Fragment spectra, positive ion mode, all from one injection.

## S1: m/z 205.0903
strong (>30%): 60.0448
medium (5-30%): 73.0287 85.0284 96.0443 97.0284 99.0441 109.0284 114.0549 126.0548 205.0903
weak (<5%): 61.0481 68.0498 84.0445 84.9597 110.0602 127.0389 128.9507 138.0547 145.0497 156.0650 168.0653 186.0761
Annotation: Likely formula C8H15NO6 ([M+H-H2O]+, ion C8H14NO5+). What was isolated is the M+1 isotope of that ion. Confidence 0.71. Elutes at 22 s.

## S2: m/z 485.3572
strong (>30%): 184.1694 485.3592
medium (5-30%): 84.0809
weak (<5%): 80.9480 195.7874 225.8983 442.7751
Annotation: Tentative composition C26H49N2O6+. Confidence 0.52. Elutes at 36 s.
Possible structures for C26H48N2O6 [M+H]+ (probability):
0.20 CC(C)C1CC(OC(=O)CCC(=O)OC2CC(C(C)C)N(O)C(C(C)C)C2)CC(C(C)C)N1O
0.06 CCON1C(C)(C)CC(OC(=O)CCC(=O)OC2CC(C)(C)N(OCC)C(C)(C)C2)CC1(C)C
0.06 CC(O)N1C(C)(C)CC(OC(=O)CCC(=O)OC2CC(C)(C)N(C(C)O)C(C)(C)C2)CC1(C)C
0.04 CC1(C)CC(OC(=O)CCC(=O)OC2CC(C)(C)N(CCO)C(C)(C)C2)CC(C)(C)N1CCO
0.64 other
Peak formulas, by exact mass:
m/z 485.3592 precursor
m/z 184.1694 C11H22NO+
m/z 84.0809 C5H10N+

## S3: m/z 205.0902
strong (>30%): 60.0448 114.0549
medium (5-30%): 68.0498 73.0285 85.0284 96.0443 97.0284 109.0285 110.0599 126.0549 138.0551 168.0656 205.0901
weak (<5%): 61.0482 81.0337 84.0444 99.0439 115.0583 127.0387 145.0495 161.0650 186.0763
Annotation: Likely formula C8H15NO6 ([M+H-H2O]+, ion C8H14NO5+). Likely class: Organooxygen compounds. What was isolated is the M+1 isotope of that ion. Confidence 0.79. Elutes at 107 s.

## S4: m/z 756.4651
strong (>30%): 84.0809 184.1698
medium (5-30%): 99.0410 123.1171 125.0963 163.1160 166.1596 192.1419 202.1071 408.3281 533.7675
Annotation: Fragments with one fitting formula: 166.1596 C11H20N+, 125.0963 C8H13O+, 123.1171 C9H15+, 84.0809 C5H10N+. Often a marker: 84.0809 (lysine or pipecolate immonium); isomers are possible. Elutes at 141 s.

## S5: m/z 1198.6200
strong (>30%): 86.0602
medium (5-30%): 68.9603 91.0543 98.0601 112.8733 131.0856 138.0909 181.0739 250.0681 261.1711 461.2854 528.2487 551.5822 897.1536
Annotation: Likely formula C28H46O13 ([2M+NH4]+, ion C56H96NO26+). Another ion of the same compound would help confirm this. Confidence 0.79. Elutes at 213 s.
Peak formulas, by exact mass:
m/z 461.2854 C34H37O+
m/z 261.1711 C13H25O5+
m/z 138.0909 C8H12NO+
m/z 131.0856 C10H11+
m/z 98.0601 C5H8NO+
m/z 91.0543 C7H7+
m/z 86.0602 C4H8NO+

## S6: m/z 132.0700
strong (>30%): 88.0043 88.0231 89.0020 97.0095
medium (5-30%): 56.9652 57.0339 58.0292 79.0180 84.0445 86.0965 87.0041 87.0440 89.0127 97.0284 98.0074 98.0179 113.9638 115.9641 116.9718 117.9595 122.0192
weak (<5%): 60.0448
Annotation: Fragments with one fitting formula: 86.0965 C5H12N+. Elutes at 219 s.

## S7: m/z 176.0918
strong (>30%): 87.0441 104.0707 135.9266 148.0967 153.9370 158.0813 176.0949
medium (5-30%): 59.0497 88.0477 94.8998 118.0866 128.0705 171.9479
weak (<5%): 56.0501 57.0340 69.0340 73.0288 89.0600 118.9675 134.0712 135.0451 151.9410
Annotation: Composition C7H14NO4+; not identified further. Confidence 0.95. Elutes at 312 s.
Peak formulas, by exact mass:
m/z 158.0813 C7H12NO3+ (loss of H2O)
m/z 148.0967 C6H14NO3+ (loss of CO)
m/z 128.0705 C6H10NO2+ (loss of CH4O2)
m/z 118.0866 C5H12NO2+ (loss of C2H2O2)
m/z 104.0707 C4H10NO2+ (loss of C3H4O2)
m/z 87.0441 C4H7O2+ (loss of C3H7NO2)
m/z 59.0497 C3H7O+
m/z 57.0340 C3H5O+

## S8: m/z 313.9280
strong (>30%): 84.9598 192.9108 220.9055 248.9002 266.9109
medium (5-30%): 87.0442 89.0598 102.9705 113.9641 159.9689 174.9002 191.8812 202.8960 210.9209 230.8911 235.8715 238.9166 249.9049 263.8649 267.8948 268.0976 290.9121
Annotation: Likely inorganic or metal-containing ion. Confidence 0.80. Elutes at 509 s.

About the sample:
Mass spectrometer: Q Exactive
Sample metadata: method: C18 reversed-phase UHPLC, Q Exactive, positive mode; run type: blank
Dataset: EMP 500 Metabolomics
